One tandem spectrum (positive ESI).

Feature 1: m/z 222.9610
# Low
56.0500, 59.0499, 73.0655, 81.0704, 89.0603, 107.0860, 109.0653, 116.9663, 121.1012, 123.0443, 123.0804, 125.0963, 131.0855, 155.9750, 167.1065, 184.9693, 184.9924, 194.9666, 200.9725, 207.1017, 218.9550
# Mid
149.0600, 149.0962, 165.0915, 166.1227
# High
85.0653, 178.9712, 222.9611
Reads as inorganic or metal-containing ion. This scan alone may not settle the call. (p = 0.78). Observed at 1.4 min.

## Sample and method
Source given for the study: environmental samples
Instrument: Q Exactive HF
Preparation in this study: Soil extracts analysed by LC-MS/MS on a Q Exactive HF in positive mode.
Sample metadata: method: positive mode LC-MS/MS, Q Exactive HF; material: forest soil; setting: forest
Study: Tuebingen Forest Soil Meta-Metabolome
Keywords: Soil, Meta-Metabolome
Repository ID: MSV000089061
